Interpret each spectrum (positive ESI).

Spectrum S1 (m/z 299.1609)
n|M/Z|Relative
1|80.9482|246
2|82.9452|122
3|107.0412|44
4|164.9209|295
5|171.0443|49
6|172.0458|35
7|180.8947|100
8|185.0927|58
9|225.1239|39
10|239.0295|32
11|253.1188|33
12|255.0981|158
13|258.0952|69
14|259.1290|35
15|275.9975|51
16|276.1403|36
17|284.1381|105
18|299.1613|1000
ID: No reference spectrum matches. No formula scored well. Losses from the precursor: C2H6O to 253.1188. Observed at 41 s.

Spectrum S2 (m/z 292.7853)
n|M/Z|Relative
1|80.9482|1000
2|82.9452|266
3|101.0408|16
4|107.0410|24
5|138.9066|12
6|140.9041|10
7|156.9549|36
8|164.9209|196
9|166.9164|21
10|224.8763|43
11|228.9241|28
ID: Likely inorganic or metal-containing ion. Observed at 39 s.

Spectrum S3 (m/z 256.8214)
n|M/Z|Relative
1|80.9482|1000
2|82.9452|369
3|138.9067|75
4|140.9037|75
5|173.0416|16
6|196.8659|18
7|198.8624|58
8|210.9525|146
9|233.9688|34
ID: Likely inorganic or metal-containing ion. Observed at 40 s.

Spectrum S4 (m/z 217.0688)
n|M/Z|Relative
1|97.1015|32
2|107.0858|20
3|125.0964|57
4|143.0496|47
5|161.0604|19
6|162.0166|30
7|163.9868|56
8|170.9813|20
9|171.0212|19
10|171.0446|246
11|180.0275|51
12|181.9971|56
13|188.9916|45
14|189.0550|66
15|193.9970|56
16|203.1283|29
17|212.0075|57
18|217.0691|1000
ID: The ion is C7H14NaO6+. This ion alone may not settle the call. Observed at 49 s.

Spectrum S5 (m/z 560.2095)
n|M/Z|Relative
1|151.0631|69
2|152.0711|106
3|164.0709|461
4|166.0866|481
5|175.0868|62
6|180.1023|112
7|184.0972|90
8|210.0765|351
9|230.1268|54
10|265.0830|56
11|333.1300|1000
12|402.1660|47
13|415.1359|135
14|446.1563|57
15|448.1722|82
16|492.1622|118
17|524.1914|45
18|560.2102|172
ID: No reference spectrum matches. Candidate ion formulas, none certain: C23H34N3O13+ (score 0.58, explains 94%). Top candidate: [M+H]+ of C23H33N3O13. If C23H34N3O13+: assigned ions: 333.1300 C13H21N2O8+, 166.0866 C9H12NO2+. Observed at 56 s.

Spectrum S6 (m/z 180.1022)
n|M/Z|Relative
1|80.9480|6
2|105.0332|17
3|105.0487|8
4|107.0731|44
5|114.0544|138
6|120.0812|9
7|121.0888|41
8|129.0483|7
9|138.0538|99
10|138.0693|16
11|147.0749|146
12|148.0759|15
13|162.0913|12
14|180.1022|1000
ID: C10H14NO2+; most likely C10H13NO2 as [M+H]+. No structure assigned. Observed at 46 s.

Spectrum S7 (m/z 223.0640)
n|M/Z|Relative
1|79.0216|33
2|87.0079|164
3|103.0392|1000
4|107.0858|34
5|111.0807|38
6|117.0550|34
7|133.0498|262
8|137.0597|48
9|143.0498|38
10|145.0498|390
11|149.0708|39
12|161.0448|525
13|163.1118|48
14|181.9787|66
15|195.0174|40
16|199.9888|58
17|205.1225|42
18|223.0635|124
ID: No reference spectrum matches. No formula scored well. Fragments with one fitting formula: 161.0448 C6H9O5+, 145.0498 C6H9O4+, 103.0392 C4H7O3+. Observed at 52 s.

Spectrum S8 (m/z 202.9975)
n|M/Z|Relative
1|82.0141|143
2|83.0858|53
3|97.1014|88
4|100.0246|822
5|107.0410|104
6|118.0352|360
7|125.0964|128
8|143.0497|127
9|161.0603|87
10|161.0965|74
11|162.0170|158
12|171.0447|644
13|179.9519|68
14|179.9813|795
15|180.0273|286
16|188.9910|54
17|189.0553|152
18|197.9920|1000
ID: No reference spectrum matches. No formula scored well. Observed at 47 s.

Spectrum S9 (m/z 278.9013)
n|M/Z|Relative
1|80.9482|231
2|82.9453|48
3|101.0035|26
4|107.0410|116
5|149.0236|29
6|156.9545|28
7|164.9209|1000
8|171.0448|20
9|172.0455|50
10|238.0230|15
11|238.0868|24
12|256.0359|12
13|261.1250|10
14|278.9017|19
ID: Likely inorganic or metal-containing ion. Observed at 39 s.

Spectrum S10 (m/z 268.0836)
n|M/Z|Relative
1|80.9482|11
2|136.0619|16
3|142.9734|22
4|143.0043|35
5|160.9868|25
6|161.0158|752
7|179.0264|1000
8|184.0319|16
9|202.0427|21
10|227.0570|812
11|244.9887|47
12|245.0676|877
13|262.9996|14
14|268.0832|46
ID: Reads as calcium adduct ion (CaC9H19NO4Na+). Observed at 43 s.

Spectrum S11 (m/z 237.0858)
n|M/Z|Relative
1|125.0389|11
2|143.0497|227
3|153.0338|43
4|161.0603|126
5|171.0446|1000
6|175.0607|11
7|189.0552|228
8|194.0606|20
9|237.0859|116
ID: Reads as calcium adduct ion (CaC11H19NS+). Observed at 52 s.

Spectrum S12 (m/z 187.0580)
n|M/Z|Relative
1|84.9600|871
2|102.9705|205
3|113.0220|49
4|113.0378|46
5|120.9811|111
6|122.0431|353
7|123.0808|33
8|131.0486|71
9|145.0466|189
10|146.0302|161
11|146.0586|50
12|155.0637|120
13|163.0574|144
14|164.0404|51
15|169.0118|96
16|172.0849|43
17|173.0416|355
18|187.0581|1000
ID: Best ion formula, uncertain: C6H12NaO5+. A better scan would help confirm this. Observed at 51 s.

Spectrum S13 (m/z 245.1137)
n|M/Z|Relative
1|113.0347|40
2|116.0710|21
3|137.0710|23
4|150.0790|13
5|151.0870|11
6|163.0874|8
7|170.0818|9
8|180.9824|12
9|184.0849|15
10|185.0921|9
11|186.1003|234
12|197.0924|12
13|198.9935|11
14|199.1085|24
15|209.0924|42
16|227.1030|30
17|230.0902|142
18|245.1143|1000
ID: Peaks explained: 227.1030 C10H15N2O4+, 209.0924 C10H13N2O3+, 113.0347 C4H5N2O2+. [M+H]+ of C10H16N2O5, probably Palythine, COC1=C(NCC(=O)O)CC(O)(CO)CC1=N. Observed at 54 s.
Chance of each structure for C10H16N2O5 [M+H]+: Palythine, COC1=C(NCC(=O)O)CC(O)(CO)CC1=N, p=0.77 | none of these, p=0.23

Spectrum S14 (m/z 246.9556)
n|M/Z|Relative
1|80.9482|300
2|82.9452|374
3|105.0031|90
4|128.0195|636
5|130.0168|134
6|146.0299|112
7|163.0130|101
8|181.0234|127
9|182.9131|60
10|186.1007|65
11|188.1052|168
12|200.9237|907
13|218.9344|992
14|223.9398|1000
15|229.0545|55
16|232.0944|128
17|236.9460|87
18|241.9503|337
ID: Likely inorganic or metal-containing ion. Observed at 38 s.

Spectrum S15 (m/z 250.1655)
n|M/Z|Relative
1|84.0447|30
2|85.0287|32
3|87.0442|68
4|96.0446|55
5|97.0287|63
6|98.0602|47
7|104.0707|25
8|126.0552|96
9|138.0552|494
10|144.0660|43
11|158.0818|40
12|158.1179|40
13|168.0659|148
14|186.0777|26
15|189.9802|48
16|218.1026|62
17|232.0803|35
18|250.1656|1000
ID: Best ion formula, uncertain: C11H24NO5+. This ion alone may not settle the call. Observed at 55 s.

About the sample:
Source given for the study: environmental samples
MS platform: Q Exactive
This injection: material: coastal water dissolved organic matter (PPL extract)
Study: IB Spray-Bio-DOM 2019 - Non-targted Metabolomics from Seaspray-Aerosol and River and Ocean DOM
